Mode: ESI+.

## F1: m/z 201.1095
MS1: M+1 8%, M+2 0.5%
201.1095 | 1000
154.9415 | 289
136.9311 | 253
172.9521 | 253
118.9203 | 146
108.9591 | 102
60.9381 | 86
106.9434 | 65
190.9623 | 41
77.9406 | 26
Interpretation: Likely inorganic or metal-containing ion. Estimated probability 0.80. Observed at 710 s. Collision energy 60.

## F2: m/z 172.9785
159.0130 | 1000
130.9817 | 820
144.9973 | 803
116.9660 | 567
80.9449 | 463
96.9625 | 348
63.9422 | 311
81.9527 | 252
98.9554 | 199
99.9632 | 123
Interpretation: Likely inorganic or metal-containing ion. Estimated probability 0.80. The spectrum may be mixed. Observed at 706 s. Collision energy 60.

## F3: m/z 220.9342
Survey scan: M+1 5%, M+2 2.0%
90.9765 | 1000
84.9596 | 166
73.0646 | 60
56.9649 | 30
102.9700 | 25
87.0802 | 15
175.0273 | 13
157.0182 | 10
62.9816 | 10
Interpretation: Likely inorganic or metal-containing ion. Estimated probability 0.80. Observed at 705 s. Collision energy 60.

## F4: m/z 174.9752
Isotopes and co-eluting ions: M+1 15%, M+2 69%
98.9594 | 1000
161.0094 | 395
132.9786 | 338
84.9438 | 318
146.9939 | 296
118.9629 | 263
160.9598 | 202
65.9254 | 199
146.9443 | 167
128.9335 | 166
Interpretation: Likely inorganic or metal-containing ion. Estimated probability 0.80. Observed at 706 s. Collision energy 60.

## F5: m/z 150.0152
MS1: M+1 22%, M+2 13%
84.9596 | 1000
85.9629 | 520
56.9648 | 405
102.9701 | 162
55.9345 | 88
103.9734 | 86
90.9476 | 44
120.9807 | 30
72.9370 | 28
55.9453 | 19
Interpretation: Likely inorganic or metal-containing ion. Estimated probability 0.80. Observed at 707 s. Collision energy 60.

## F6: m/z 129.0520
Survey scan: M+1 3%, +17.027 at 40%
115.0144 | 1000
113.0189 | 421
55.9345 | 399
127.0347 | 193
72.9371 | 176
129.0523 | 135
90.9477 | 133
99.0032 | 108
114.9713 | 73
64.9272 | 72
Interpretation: Best ion formula, uncertain: C4H10NaO3+. Some main peaks are unassigned, so the spectrum may be mixed. Observed at 708 s. Collision energy 60.

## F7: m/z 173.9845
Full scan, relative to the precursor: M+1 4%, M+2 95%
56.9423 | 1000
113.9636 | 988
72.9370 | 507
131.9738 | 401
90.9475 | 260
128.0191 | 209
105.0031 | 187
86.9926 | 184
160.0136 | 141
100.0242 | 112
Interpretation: Likely inorganic or metal-containing ion. Estimated probability 0.80. Observed at 705 s. Collision energy 60.

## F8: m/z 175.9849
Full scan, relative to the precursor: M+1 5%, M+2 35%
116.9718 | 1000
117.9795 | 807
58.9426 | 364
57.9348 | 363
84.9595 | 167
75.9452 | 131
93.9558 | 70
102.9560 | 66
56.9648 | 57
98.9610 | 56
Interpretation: Likely inorganic or metal-containing ion. Estimated probability 0.80. Observed at 705 s. Collision energy 60.

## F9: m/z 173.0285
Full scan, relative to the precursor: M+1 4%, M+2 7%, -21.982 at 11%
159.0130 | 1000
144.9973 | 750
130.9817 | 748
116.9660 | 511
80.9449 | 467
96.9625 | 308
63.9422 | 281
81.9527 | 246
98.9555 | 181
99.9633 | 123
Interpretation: Likely inorganic or metal-containing ion. Estimated probability 0.80. Observed at 705 s. Collision energy 60.

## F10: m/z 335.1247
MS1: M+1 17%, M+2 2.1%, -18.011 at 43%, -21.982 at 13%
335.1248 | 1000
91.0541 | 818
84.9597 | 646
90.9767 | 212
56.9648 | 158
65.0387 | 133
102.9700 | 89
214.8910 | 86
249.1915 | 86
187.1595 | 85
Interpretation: [M+Na]+ of C19H20O4; probably Benzyl butyl phthalate, CCCCOC(=O)c1ccccc1C(=O)OCc1ccccc1 or a near isomer. Observed at 706 s. Collision energy 60.

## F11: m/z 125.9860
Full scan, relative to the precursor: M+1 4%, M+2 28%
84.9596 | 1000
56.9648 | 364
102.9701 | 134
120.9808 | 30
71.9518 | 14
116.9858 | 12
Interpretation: Probably not a sample metabolite as such: calcium adduct ion, CaC3H4NO2+. Estimated probability 0.65. Observed at 707 s. Collision energy 60.

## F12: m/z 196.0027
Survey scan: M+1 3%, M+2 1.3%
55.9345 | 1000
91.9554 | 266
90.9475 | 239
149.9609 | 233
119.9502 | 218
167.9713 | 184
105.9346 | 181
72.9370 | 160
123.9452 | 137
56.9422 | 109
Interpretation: Likely inorganic or metal-containing ion. Estimated probability 0.80. Observed at 709 s. Collision energy 60.

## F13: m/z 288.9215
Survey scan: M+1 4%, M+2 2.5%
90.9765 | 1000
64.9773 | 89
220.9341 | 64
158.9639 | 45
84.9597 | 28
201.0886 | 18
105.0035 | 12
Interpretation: Likely inorganic or metal-containing ion. Estimated probability 0.80. Observed at 707 s. Collision energy 60.

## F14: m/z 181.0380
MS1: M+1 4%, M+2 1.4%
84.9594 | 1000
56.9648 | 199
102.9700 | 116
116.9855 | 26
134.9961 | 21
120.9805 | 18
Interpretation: Likely inorganic or metal-containing ion. Estimated probability 0.80. Observed at 709 s. Collision energy 60.

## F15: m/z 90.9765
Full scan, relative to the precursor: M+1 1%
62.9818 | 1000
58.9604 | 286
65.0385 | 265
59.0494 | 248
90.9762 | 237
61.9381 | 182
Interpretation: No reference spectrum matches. No confident formula. Losses from the precursor: CO to 62.9818. Observed at 709 s. Collision energy 60.

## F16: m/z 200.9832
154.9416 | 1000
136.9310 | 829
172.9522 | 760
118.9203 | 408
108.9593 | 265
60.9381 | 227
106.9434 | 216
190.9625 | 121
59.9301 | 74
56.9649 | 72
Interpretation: Likely inorganic or metal-containing ion. Estimated probability 0.80. The spectrum may be mixed. Observed at 708 s. Collision energy 60.

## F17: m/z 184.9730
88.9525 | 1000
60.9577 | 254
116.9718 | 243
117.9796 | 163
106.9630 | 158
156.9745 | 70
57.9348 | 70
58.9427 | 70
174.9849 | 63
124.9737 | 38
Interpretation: Likely inorganic or metal-containing ion. Estimated probability 0.80. The spectrum may be mixed. Observed at 708 s. Collision energy 60.

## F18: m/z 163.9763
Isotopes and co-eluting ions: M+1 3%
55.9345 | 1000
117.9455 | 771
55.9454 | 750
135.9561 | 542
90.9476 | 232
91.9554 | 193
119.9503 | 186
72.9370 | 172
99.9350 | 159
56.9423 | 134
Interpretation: Likely inorganic or metal-containing ion. Estimated probability 0.80. Observed at 704 s. Collision energy 60.

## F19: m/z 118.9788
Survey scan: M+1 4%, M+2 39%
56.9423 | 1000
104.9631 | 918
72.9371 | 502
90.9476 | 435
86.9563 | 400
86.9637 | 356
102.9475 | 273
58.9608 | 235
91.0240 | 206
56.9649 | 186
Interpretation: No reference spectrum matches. No confident formula. Losses from the precursor: C2H4 to 90.9476, C2H6O to 72.9371. Observed at 704 s. Collision energy 60.

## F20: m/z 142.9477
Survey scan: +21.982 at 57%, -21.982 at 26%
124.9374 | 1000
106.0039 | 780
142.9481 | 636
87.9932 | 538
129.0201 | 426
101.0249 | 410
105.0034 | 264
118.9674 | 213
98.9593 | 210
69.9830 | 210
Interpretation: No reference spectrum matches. No confident formula. Losses from the precursor: H2O to 124.9374. Observed at 703 s. Collision energy 60.

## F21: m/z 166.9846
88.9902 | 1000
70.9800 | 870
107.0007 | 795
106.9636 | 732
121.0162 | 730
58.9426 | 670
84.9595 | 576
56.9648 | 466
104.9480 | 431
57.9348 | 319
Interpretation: Likely inorganic or metal-containing ion. Estimated probability 0.80. The spectrum may be mixed. Observed at 706 s. Collision energy 60.

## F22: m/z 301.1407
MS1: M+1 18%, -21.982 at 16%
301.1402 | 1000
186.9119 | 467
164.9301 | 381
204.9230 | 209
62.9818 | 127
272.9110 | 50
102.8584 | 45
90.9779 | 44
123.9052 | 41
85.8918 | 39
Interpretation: Composition C16H22NaO4+; not identified further. This ion alone may not settle the call. Some main peaks are unassigned, so the spectrum may be mixed. Observed at 709 s. Collision energy 60.

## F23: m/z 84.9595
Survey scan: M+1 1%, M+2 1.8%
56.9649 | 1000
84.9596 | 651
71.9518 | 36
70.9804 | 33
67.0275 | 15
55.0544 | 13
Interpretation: Likely inorganic or metal-containing ion. Estimated probability 0.80. Observed at 706 s. Collision energy 60.

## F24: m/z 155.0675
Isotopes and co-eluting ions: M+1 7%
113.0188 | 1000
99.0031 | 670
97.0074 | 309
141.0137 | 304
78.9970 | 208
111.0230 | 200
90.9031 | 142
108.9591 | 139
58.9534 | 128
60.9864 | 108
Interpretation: Composition C6H12NaO3+; not identified further. This ion alone may not settle the call. Some main peaks are unassigned, so the spectrum may be mixed. Observed at 709 s. Collision energy 60.

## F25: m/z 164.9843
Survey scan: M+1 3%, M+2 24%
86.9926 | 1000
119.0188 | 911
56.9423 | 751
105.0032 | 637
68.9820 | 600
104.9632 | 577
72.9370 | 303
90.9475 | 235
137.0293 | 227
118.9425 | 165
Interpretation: Likely inorganic or metal-containing ion. Estimated probability 0.80. Observed at 709 s. Collision energy 60.

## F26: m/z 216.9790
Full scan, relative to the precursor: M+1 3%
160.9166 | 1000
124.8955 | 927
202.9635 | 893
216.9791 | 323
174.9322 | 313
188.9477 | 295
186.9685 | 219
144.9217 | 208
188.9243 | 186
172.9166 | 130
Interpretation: Likely inorganic or metal-containing ion. Estimated probability 0.80. Observed at 708 s. Collision energy 60.

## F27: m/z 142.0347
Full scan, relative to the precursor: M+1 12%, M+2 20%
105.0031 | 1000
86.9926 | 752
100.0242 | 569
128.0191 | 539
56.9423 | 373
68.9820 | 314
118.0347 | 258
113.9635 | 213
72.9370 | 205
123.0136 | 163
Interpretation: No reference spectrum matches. No confident formula. Losses from the precursor: C2H2O to 100.0242. Observed at 703 s. Collision energy 60.

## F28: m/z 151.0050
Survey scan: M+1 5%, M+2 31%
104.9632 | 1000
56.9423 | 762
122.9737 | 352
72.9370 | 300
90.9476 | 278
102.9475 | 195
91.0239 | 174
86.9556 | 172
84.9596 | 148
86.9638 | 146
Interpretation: Likely inorganic or metal-containing ion. Estimated probability 0.80. Observed at 704 s. Collision energy 60.

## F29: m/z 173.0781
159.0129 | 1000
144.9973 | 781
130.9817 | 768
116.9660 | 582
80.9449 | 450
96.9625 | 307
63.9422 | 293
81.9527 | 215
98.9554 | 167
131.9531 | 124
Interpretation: Likely inorganic or metal-containing ion. Estimated probability 0.80. The spectrum may be mixed. Observed at 706 s. Collision energy 60.

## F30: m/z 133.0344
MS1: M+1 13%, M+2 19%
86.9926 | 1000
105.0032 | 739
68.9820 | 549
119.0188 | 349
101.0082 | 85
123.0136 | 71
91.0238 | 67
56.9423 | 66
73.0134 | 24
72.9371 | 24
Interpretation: Probably not a sample metabolite as such: magnesium adduct ion, MgC3H9O4+. Estimated probability 0.97. Observed at 708 s. Collision energy 60.

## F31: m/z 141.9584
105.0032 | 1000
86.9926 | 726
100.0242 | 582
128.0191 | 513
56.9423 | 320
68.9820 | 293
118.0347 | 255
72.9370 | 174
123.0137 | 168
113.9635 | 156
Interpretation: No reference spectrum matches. No confident formula. The spectrum may be mixed. Observed at 705 s. Collision energy 60.

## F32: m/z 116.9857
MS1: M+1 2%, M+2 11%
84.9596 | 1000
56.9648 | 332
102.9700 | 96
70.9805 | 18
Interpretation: Likely inorganic or metal-containing ion. Estimated probability 0.80. Observed at 707 s. Collision energy 60.

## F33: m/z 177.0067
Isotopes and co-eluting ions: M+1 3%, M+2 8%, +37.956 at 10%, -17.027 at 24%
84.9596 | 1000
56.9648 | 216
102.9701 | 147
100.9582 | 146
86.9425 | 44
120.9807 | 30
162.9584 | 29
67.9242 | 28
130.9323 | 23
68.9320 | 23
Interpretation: Likely inorganic or metal-containing ion. Estimated probability 0.80. Observed at 706 s. Collision energy 60.

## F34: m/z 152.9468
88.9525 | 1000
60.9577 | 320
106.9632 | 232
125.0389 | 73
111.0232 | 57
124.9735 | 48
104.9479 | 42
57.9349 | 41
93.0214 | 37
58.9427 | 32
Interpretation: Likely inorganic or metal-containing ion. Estimated probability 0.80. The spectrum may be mixed. Observed at 708 s. Collision energy 60.

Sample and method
Instrument: Thermo Q Exactive Orbitrap
Material: cytokinins mix
Method: positive mode
Run type: standard
Sample: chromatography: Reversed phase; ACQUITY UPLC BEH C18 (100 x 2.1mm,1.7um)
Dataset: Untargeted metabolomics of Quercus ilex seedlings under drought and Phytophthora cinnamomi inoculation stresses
